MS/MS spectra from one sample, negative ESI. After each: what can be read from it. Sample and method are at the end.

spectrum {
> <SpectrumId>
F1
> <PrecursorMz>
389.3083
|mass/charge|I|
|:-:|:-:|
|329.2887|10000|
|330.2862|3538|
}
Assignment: The ion is C25H41O3-. A better scan would help confirm this. Some main peaks are unassigned, so the spectrum may be mixed. tR 589 s.

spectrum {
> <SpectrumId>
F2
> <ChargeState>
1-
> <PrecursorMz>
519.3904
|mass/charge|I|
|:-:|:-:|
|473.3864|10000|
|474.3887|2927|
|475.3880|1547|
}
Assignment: Ion formula probably C28H55O8-. tR 590 s.
Annotated peaks: 473.3864: C27H53O6- (loss of CH2O2)

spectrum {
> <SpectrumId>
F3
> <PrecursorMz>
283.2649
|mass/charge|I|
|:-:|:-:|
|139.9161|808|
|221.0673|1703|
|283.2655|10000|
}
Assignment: The ion is C18H35O2-. A better scan would help confirm this. tR 591 s.

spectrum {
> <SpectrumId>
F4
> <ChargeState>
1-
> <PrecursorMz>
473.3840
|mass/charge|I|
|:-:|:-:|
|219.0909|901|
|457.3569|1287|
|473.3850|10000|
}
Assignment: Ion formula probably C27H53O6-. This ion alone may not settle the call. tR 592 s.

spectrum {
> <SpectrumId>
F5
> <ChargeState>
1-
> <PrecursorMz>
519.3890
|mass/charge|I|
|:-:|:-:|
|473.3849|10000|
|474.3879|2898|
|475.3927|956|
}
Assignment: Ion formula probably C28H55O8-. tR 593 s.
Annotated peaks: 473.3849: C27H53O6- (loss of CH2O2)

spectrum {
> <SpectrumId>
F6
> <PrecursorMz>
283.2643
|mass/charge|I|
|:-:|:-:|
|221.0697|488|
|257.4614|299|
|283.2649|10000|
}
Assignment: The ion is C18H35O2-. A better scan would help confirm this. tR 594 s.

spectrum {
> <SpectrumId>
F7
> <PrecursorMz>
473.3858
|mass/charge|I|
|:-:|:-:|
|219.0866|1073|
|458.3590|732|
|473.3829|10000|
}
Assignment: Ion formula probably C27H53O6-. This ion alone may not settle the call. tR 595 s.
Annotated peaks: 219.0866: C9H15O6- | 473.3829: C27H53O6- (precursor)

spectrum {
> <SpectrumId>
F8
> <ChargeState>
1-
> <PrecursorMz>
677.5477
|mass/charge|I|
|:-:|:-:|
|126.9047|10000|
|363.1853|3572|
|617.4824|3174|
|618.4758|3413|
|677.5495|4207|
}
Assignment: Likely inorganic or metal-containing ion. A better scan would help confirm this. tR 596 s.

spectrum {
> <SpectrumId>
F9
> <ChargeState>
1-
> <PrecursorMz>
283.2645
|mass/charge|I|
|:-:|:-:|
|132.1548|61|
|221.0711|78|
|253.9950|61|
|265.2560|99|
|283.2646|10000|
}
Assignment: The ion is C18H35O2-. A better scan would help confirm this. tR 597 s.

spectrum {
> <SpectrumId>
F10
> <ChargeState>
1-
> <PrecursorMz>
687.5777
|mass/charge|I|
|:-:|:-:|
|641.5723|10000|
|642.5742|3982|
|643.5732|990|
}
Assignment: Likely inorganic or metal-containing ion. tR 597 s.

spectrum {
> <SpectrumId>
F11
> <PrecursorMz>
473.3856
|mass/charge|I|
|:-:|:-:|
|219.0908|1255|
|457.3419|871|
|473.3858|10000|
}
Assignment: Ion formula probably C27H53O6-. This ion alone may not settle the call. tR 599 s.

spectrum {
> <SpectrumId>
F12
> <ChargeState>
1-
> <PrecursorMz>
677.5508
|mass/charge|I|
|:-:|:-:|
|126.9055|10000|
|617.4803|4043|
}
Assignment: Likely inorganic or metal-containing ion. A better scan would help confirm this. tR 601 s.

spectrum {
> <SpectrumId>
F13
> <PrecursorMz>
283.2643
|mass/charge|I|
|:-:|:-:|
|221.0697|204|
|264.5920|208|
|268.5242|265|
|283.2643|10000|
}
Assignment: The ion is C18H35O2-. A better scan would help confirm this. tR 601 s.

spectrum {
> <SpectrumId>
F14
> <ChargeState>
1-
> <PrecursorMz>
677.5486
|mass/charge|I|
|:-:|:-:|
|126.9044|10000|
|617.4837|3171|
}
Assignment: Likely inorganic or metal-containing ion. A better scan would help confirm this. tR 602 s.

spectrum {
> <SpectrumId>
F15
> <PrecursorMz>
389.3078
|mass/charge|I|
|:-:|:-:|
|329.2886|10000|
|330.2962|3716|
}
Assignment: The ion is C25H41O3-. A better scan would help confirm this. Some main peaks are unassigned, so the spectrum may be mixed. tR 603 s.

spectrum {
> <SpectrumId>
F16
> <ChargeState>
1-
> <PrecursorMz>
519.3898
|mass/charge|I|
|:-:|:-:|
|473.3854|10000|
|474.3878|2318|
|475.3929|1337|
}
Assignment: Ion formula probably C28H55O8-. tR 603 s.
Annotated peaks: 473.3854: C27H53O6- (loss of CH2O2)

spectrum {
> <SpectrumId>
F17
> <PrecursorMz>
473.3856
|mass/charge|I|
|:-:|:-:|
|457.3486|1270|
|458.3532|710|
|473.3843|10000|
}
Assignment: Ion formula probably C27H53O6-. This ion alone may not settle the call. tR 605 s.

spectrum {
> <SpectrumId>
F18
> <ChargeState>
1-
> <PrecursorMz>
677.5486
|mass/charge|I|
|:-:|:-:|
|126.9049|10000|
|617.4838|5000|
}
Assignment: Likely inorganic or metal-containing ion. A better scan would help confirm this. tR 606 s.

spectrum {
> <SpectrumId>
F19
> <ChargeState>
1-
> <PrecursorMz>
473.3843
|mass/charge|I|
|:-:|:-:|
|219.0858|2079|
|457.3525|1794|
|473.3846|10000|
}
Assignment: Ion formula probably C27H53O6-. This ion alone may not settle the call. tR 607 s.

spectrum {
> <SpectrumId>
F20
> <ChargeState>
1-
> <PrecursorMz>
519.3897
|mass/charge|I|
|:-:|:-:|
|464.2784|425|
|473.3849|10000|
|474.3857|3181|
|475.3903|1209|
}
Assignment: The ion is C28H55O8-. A better scan would help confirm this. tR 609 s.
Annotated peaks: 473.3849: C27H53O6- (loss of CH2O2)

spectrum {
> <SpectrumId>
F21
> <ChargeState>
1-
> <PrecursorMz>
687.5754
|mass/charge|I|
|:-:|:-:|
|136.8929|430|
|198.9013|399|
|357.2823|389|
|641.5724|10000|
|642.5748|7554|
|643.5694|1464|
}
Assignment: Likely inorganic or metal-containing ion. tR 611 s.

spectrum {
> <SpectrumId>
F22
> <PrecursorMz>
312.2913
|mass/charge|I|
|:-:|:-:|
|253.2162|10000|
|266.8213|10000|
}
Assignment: Ion formula probably C19H38NO2-. A better scan would help confirm this. tR 616 s.

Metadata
MS platform: Bruker timsTOF
Sample metadata: run type: blank
Data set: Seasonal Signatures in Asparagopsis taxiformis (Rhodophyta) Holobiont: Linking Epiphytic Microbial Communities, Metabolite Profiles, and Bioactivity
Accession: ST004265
